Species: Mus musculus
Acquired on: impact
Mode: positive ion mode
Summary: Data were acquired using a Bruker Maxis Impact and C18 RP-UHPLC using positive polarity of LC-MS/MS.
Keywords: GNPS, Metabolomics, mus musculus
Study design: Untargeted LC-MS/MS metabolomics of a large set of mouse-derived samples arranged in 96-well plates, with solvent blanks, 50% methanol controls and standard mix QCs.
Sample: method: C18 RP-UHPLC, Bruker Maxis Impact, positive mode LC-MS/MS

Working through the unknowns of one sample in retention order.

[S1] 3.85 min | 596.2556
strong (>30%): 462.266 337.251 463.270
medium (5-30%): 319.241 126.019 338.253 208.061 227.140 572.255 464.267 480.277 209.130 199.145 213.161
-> Tentatively 3-Sulfocholyltaurine, CC(CCC(=O)NCCS(=O)(=O)O)C1CCC2C3C(O)CC4CC(OS(=O)(=O)O)CCC4(C)C3CC(O)C12C or a related isomer (C26H45NO10S2, [M+H]+). Class: Steroids and steroid derivatives. Confidence 0.53.
Candidates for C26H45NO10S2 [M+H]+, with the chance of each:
- 0.40 3-Sulfocholyltaurine, CC(CCC(=O)NCCS(=O)(=O)O)C1CCC2C3C(O)CC4CC(OS(=O)(=O)O)CCC4(C)C3CC(O)C12C
- 0.13 CC(CCC(=O)NCCS(=O)(=O)O)C1CCC2C3C(OS(=O)(=O)O)CC4CC(O)CCC4(C)C3CC(O)C12C
- 0.06 CC(CCC(=O)NCCS(=O)(=O)O)C1CCC2C3C(OS(=O)(=O)O)C(O)C4CC(O)CCC4(C)C3CCC12C
- 0.41 not listed

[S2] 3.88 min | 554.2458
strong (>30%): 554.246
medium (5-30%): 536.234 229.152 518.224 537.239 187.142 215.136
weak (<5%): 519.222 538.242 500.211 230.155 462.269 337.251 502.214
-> Losses from the precursor: H2O to 536.234, 2 H2O to 518.224, 3 H2O to 500.211.

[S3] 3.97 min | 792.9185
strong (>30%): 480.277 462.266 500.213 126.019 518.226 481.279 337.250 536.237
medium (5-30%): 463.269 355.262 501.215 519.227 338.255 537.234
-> Unknown.

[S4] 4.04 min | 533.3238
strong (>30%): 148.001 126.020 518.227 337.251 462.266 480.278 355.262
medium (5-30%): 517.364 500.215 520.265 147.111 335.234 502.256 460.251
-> [M+NH4]+ of C26H45NO7S; probably taurohyocholic acid, CC(CCC(=O)NCCS(=O)(=O)O)C1CCC2C3C(O)C(O)C4CC(O)CCC4(C)C3CCC12C or a near isomer. Class: Steroids and steroid derivatives. Confidence 0.76.
Candidates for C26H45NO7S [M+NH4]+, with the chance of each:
- 0.18 taurohyocholic acid, CC(CCC(=O)NCCS(=O)(=O)O)C1CCC2C3C(O)C(O)C4CC(O)CCC4(C)C3CCC12C
- 0.06 CC(CCC(=O)NCCS(=O)(=O)O)C1CCC2C3(O)CCC4CC(O)CCC4(C)C3CC(O)C12C
- 0.76 not listed

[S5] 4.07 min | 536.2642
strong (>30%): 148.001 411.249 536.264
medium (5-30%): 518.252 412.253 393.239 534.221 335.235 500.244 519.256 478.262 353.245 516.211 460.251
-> Tentatively CC(CCC(=O)NCCS(=O)(=O)O)C1CCC2C3C(O)CC4CC(O)CCC4(C)C3CC(=O)C12C or a related isomer (C26H43NO7S, [M+Na]+). Class: Steroids and steroid derivatives. Confidence 0.60.

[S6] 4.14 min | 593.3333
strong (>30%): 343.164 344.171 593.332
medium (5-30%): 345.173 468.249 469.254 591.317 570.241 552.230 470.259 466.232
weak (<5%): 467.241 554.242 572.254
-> Ion C33H45N4O6+, likely [M+H]+ of C33H44N4O6; structure open. Class: Tetrapyrroles and derivatives. Confidence 0.87.
Candidates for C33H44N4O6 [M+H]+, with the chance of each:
- 0.12 CCC1=C(C)C(=O)NC1CC1=NC(=Cc2[nH]c(CC3NC(=O)C(CC)C3C)c(C)c2CCC(=O)O)C(CCC(=O)O)=C1C (in silico)
- 0.04 CCC=C(C)C(Cc1[nH]c(C=C2N=C(CC3NC(=O)C(C)=C3CC)C(C)=C2CCC(=O)O)c(CCC(=O)O)c1C)NC=O
- 0.84 not listed

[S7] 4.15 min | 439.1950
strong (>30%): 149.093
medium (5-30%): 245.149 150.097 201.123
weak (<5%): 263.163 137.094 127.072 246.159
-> Best ion formula, uncertain: C22H31O9+. Confidence 0.60.

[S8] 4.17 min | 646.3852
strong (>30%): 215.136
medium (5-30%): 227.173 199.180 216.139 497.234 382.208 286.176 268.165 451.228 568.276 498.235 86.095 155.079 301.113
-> Low-mass fragments fit 86.095 C5H12N+.

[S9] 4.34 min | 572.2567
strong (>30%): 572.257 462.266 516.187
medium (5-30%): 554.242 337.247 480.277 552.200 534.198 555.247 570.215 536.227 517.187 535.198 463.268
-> Ranked ion formulas (unconfirmed): C34H39NO5P+ 0.82; C33H38N3O4S+ 0.13. Losses from the precursor: H2O to 554.242, C4H8 to 516.187.

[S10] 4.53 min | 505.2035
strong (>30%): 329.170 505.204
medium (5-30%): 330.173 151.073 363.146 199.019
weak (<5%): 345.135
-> Ranked ion formulas (unconfirmed): C21H33N2O12+ 0.10. Losses from the precursor: C6H8O6 to 329.170.

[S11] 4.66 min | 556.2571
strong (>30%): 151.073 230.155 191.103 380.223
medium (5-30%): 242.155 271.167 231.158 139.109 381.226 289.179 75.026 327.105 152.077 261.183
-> Ion C27H42NO9S+, likely [M+H]+ of C27H41NO9S; structure open. Confidence 0.89.
Candidates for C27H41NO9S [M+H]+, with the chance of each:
- 0.17 CSCCNC(=O)C(C)CCCC1(C)CCc2cc(OC3OC(C(=O)O)C(O)C(O)C3O)c(C)c(C)c2O1 (in silico)
- 0.83 not listed

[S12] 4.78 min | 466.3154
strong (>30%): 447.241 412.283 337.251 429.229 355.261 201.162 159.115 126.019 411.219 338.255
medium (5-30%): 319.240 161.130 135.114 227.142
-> Composition C26H44NO6+; not identified further. Class: Steroids and steroid derivatives. Confidence 0.99.

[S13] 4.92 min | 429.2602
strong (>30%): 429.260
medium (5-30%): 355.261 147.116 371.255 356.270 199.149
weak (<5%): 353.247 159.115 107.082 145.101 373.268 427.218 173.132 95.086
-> Best ion formula, uncertain: C24H38NaO5+. Confidence 0.76.

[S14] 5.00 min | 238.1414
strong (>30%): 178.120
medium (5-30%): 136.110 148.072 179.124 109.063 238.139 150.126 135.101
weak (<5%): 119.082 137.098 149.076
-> Ion C13H20NO3+, likely [M+H]+ of C13H19NO3; structure open. Confidence 0.85.

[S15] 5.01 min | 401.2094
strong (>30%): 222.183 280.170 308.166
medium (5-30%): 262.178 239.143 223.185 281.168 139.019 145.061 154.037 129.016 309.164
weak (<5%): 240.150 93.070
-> Ion C19H33N2O5S+, likely [M+H]+ of C19H32N2O5S; structure open. Class: Carboxylic acids and derivatives. This scan alone may not settle the call. Confidence 0.76.

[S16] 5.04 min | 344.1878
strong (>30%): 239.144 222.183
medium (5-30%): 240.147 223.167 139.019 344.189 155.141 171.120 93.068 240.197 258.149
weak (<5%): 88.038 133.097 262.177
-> Best ion formula, uncertain: C17H30NO4S+. Confidence 0.57.

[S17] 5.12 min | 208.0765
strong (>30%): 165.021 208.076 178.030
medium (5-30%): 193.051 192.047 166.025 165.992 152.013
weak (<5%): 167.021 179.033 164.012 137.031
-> Best ion formula, uncertain: C11H14NOS+. This scan alone may not settle the call. Confidence 0.71.

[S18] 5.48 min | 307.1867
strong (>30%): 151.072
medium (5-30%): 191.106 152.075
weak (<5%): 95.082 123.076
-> Best ion formula, uncertain: C18H27O4+. This scan alone may not settle the call. Confidence 0.71.
Candidates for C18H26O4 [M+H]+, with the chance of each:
- 0.30 5'-Carboxy-gamma-chromanol, Cc1c(O)cc2c(c1C)OC(C)(CCCC(C)C(=O)O)CC2
- 0.70 not listed

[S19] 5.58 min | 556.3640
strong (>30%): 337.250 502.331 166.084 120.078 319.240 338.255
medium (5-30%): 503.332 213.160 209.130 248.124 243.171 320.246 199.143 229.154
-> Likely Phe-CA, CC(CCC(=O)NC(Cc1ccccc1)C(=O)O)C1CCC2C3C(O)CC4CC(O)CCC4(C)C3CC(O)C12C (C33H49NO6, [M+H]+). Class: Steroids and steroid derivatives. Confidence 0.78.
Candidates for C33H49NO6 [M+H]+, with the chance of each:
- 0.78 Phe-CA, CC(CCC(=O)NC(Cc1ccccc1)C(=O)O)C1CCC2C3C(O)CC4CC(O)CCC4(C)C3CC(O)C12C
- 0.22 not listed

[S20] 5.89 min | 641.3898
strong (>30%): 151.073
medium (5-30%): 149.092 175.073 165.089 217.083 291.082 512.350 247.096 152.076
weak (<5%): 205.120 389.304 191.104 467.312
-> Ion C34H57O11+, likely [M+H]+ of C34H56O11; structure open. Confidence 0.82.

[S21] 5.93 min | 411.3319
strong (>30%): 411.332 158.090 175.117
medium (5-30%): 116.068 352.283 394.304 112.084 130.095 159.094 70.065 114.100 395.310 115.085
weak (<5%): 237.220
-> Tentatively the lipid FA 16:1 amide of arginine (C22H42N4O3, [M+H]+). Confidence 0.63.

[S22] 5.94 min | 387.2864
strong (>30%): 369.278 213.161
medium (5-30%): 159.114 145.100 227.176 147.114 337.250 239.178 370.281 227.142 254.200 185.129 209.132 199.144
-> Composition C25H39O3+; not identified further. Class: Steroids and steroid derivatives. Confidence 1.00.

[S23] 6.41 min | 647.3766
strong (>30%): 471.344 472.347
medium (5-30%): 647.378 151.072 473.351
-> Ion C34H56NaO10+, likely [M+Na]+ of C34H56O10; structure open. Confidence 0.87.

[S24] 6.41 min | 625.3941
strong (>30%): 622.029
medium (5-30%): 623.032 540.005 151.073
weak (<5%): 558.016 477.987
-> Composition C34H57O10+; not identified further. Another ion of the same compound would help confirm this. Some main peaks are unassigned, so the spectrum may be mixed.

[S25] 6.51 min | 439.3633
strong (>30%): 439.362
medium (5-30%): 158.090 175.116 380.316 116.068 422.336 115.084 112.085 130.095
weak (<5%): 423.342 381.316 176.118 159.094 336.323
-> Tentatively the lipid FA 18:1 amide of arginine (C24H46N4O3, [M+H]+). Confidence 0.51.

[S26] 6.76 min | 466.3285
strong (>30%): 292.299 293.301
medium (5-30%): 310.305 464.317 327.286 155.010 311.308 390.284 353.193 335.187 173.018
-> Probably LPE O-18:1, C23H48NO6P, as [M+H]+. Confidence 0.88.

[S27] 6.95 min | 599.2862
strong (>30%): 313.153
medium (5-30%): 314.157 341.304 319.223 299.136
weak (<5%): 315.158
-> Tentatively C=CC1=C(C)C(=Cc2[nH]c(Cc3[nH]c(C=C4NC(=O)C(C=C)=C4C)c(C)c3CCC(=O)OC)c(CCC(=O)O)c2C)NC1=O or a related isomer (C34H38N4O6, [M+H]+). Class: Tetrapyrroles and derivatives. Confidence 0.51.
Candidates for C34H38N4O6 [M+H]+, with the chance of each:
- 0.21 C=CC1=C(C)C(=Cc2[nH]c(Cc3[nH]c(C=C4NC(=O)C(C)=C4C=C)c(C)c3CCC(=O)O)c(CCC(=O)OC)c2C)NC1=O
- 0.07 C=CC1=C(C)C(=Cc2[nH]c(Cc3[nH]c(C=C4NC(=O)C(C)=C4C=C)c(C)c3CCC(=O)OC)c(CCC(=O)O)c2C)NC1=O
- 0.07 C=CC1=C(C)C(=O)NC1=Cc1[nH]c(Cc2[nH]c(C=C3NC(=O)C(C)=C3C=C)c(C)c2CCC(=O)OC)c(CCC(=O)O)c1C
- 0.06 COc1cc(-c2ccc(N(C)CCN(C)c3ccc(-c4cc(OC)c(C(C)=O)c(OC)c4)nc3)cn2)cc(OC)c1C(C)=O
- 0.04 C=CC1=C(C)C(=Cc2[nH]c(Cc3[nH]c(C=C4NC(=O)C(C=C)=C4C)c(C)c3CCC(=O)OC)c(CCC(=O)O)c2C)NC1=O
- 0.55 not listed

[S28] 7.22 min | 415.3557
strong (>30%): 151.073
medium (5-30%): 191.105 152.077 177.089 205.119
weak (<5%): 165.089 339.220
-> Ion C28H47O2+, likely [M+H]+ of C28H46O2; structure open. Class: Prenol lipids. Confidence 0.70.
Candidates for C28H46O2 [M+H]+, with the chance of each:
- 0.15 CC(C)=CCCC(C)CCCC(C)CCCC1(C)CCc2cc(O)c(C)c(C)c2O1
- 0.13 CC(C)=CCCC(C)CCCC(C)CCCC1(C)CCc2c(C)c(O)cc(C)c2O1
- 0.72 not listed

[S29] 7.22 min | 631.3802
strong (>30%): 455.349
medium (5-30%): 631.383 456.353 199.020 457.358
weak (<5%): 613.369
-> Ion C34H56NaO9+, likely [M+Na]+ of C34H56O9; structure open. Confidence 0.85.
